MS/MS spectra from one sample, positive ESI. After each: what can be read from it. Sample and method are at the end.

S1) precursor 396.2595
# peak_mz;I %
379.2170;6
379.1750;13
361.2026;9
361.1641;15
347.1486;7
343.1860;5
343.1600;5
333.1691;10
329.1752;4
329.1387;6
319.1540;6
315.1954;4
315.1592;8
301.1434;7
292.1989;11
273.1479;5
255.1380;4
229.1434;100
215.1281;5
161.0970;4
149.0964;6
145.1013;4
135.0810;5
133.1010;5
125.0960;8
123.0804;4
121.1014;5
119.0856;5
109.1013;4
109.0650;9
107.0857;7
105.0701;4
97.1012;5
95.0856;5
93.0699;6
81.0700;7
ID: Ion formula C18H38NO8+; adduct and structure open. Some main peaks are unassigned, so the spectrum may be mixed. Observed at 461 s.

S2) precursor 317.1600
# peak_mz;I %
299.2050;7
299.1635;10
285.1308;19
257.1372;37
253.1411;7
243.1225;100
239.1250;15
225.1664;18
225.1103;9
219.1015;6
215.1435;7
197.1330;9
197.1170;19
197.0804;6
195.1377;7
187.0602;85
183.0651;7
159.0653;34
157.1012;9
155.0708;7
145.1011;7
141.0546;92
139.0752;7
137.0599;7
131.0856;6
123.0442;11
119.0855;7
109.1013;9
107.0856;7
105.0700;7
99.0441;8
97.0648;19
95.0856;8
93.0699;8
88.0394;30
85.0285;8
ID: Ion C15H25O7+, likely [M+H]+ of C15H24O7; structure open. Confidence 0.88. Observed at 463 s.
Annotated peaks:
85.0285 = C4H5O2+
93.0699 = C7H9+
95.0856 = C7H11+
97.0648 = C6H9O+
99.0441 = C5H7O2+
105.0700 = C8H9+
107.0856 = C8H11+
109.1013 = C8H13+
119.0855 = C9H11+ (C6H14O7 lost)
123.0442 = C7H7O2+ (C8H18O5 lost)
131.0856 = C10H11+ (C5H14O7 lost)
137.0599 = C8H9O2+ (C7H16O5 lost)
139.0752 = C8H11O2+ (C7H14O5 lost)
141.0546 = C7H9O3+ (C8H16O4 lost)
145.1011 = C11H13+ (C4H12O7 lost)
155.0708 = C8H11O3+ (C7H14O4 lost)
157.1012 = C12H13+ (C3H12O7 lost)
159.0653 = C7H11O4+ (C8H14O3 lost)
183.0651 = C9H11O4+ (C6H14O3 lost)
187.0602 = C8H11O5+ (C7H14O2 lost)
195.1377 = C12H19O2+ (C3H6O5 lost)
197.0804 = C10H13O4+ (C5H12O3 lost)
197.1170 = C11H17O3+ (C4H8O4 lost)
219.1015 = C13H15O3+ (C2H10O4 lost)
243.1225 = C12H19O5+ (C3H6O2 lost)

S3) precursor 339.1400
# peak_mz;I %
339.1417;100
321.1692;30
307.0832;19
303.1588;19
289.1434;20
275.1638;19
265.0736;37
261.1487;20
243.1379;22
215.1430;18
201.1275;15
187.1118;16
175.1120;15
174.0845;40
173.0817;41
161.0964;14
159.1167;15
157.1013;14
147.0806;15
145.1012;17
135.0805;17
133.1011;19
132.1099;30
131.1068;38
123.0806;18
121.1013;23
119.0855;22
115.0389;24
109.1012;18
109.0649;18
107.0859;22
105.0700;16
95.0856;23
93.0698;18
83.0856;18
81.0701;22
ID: Ion C15H24NaO7+, likely [M+Na]+ of C15H24O7; structure open. This ion alone may not settle the call. Confidence 0.79. Observed at 464 s.
Annotated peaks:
81.0701 = C6H9+
83.0856 = C6H11+
93.0698 = C7H9+
95.0856 = C7H11+
105.0700 = C8H9+
107.0859 = C8H11+
109.0649 = C7H9O+
109.1012 = C8H13+
115.0389 = C5H7O3+
119.0855 = C9H11+
121.1013 = C9H13+
123.0806 = C8H11O+
131.1068 = C7H15O2+
133.1011 = C10H13+
135.0805 = C9H11O+
145.1012 = C11H13+ (C4H11NaO7 lost)
147.0806 = C10H11O+ (C5H13NaO6 lost)
157.1013 = C12H13+ (C3H11NaO7 lost)
159.1167 = C12H15+ (C3H9NaO7 lost)
161.0964 = C11H13O+ (C4H11NaO6 lost)
173.0817 = C8H13O4+ (C7H11NaO3 lost)
175.1120 = C12H15O+ (C3H9NaO6 lost)
187.1118 = C13H15O+ (C2H9NaO6 lost)
201.1275 = C14H17O+ (CH7NaO6 lost)
339.1417 = precursor

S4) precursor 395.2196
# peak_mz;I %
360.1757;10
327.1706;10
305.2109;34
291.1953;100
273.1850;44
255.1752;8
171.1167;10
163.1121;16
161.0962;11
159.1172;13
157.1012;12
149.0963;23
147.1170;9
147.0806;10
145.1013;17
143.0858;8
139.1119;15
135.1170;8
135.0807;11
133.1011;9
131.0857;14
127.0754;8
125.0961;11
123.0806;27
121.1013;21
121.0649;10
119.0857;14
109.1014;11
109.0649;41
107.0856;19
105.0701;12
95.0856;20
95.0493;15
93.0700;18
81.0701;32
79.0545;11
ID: Small ions: 171.1167 C13H15+, 163.1121 C11H15O+, 159.1172 C12H15+, 157.1012 C12H13+, 149.0963 C10H13O+, 147.1170 C11H15+, 145.1013 C11H13+, 143.0858 C11H11+, 139.1119 C9H15O+, 135.1170 C10H15+, 135.0807 C9H11O+, 133.1011 C10H13+, 131.0857 C10H11+, 127.0754 C7H11O2+, 125.0961 C8H13O+, 123.0806 C8H11O+, 121.1013 C9H13+, 121.0649 C8H9O+, 119.0857 C9H11+, 109.1014 C8H13+, 109.0649 C7H9O+, 107.0856 C8H11+, 105.0701 C8H9+, 95.0856 C7H11+, 95.0493 C6H7O+, 93.0700 C7H9+, 81.0701 C6H9+, 79.0545 C6H7+. Candidate ion formulas, none certain: C23H32NaO4+, score 0.10. Observed at 465 s.

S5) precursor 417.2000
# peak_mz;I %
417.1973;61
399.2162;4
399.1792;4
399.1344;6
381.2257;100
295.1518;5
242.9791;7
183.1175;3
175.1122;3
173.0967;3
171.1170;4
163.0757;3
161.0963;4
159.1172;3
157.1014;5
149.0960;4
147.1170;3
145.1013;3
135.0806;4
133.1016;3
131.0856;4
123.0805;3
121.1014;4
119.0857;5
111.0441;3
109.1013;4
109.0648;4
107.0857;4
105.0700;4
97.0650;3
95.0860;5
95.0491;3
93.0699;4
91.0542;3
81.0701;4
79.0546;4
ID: Small ions: 119.0857 C9H11+, 95.0860 C7H11+. Observed at 465 s.

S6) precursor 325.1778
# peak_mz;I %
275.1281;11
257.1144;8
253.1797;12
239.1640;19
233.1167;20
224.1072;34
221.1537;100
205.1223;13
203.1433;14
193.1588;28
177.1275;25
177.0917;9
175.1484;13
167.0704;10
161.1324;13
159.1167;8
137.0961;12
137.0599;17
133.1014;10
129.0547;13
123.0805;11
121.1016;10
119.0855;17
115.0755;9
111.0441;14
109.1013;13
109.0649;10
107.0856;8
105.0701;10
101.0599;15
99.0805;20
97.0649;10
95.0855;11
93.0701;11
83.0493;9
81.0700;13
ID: Small ions: 161.1324 C12H17+, 159.1167 C12H15+, 137.0961 C9H13O+, 133.1014 C10H13+, 129.0547 C6H9O3+, 123.0805 C8H11O+, 121.1016 C9H13+, 119.0855 C9H11+, 115.0755 C6H11O2+, 111.0441 C6H7O2+, 109.1013 C8H13+, 109.0649 C7H9O+, 107.0856 C8H11+, 105.0701 C8H9+, 101.0599 C5H9O2+, 99.0805 C6H11O+, 97.0649 C6H9O+, 95.0855 C7H11+, 93.0701 C7H9+, 83.0493 C5H7O+, 81.0700 C6H9+. Observed at 466 s.

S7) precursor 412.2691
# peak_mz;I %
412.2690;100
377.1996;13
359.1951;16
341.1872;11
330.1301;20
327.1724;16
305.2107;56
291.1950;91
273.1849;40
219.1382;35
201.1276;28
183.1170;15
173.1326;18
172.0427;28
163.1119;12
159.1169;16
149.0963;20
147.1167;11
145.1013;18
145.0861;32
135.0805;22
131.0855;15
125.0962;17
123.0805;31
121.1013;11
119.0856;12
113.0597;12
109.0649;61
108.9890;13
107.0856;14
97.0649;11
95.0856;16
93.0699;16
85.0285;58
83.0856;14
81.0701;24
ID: Tentative composition C22H38NO6+. Confidence 0.56. Observed at 467 s.
Annotated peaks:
81.0701 = C6H9+
83.0856 = C6H11+
85.0285 = C4H5O2+
93.0699 = C7H9+
95.0856 = C7H11+
97.0649 = C6H9O+
107.0856 = C8H11+
109.0649 = C7H9O+
113.0597 = C6H9O2+
119.0856 = C9H11+
121.1013 = C9H13+
123.0805 = C8H11O+
125.0962 = C8H13O+
131.0855 = C10H11+
135.0805 = C9H11O+
145.0861 = C7H13O3+
145.1013 = C11H13+
147.1167 = C11H15+
149.0963 = C10H13O+
159.1169 = C12H15+
163.1119 = C11H15O+
173.1326 = C13H17+
183.1170 = C14H15+
201.1276 = C14H17O+
219.1382 = C14H19O2+ (C8H19NO4 lost)
291.1950 = C18H27O3+ (C4H11NO3 lost)
305.2107 = C19H29O3+ (C3H9NO3 lost)
412.2690 = precursor

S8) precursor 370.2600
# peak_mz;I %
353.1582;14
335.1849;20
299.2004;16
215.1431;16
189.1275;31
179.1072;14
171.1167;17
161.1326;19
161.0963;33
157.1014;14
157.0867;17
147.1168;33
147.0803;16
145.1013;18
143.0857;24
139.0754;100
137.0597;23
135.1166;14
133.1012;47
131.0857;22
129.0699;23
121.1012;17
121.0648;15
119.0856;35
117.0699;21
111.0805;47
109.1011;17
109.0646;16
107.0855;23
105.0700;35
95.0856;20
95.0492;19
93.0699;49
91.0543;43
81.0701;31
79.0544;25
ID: Ion C20H36NO5+, likely [M+NH4]+ of C20H32O5; structure open. Confidence 0.90. Observed at 469 s.
Annotated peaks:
79.0544 = C6H7+
81.0701 = C6H9+
91.0543 = C7H7+
93.0699 = C7H9+
95.0492 = C6H7O+
95.0856 = C7H11+
105.0700 = C8H9+
107.0855 = C8H11+
109.0646 = C7H9O+
109.1011 = C8H13+
111.0805 = C7H11O+
117.0699 = C9H9+
119.0856 = C9H11+
121.0648 = C8H9O+
121.1012 = C9H13+
129.0699 = C10H9+
131.0857 = C10H11+
133.1012 = C10H13+
135.1166 = C10H15+
137.0597 = C8H9O2+
139.0754 = C8H11O2+
143.0857 = C11H11+
145.1013 = C11H13+
147.0803 = C10H11O+
147.1168 = C11H15+
157.0867 = C8H13O3+
157.1014 = C12H13+
161.0963 = C11H13O+
161.1326 = C12H17+
171.1167 = C13H15+ (C7H21NO5 lost)
179.1072 = C11H15O2+ (C9H21NO3 lost)
189.1275 = C13H17O+ (C7H19NO4 lost)
299.2004 = C20H27O2+ (H9NO3 lost)

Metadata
Source given for the study: environmental samples
MS platform: Q Exactive
Setting: coral reef, Moorea
Material: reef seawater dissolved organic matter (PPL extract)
Extract: solid-phase extraction (PPL)
Data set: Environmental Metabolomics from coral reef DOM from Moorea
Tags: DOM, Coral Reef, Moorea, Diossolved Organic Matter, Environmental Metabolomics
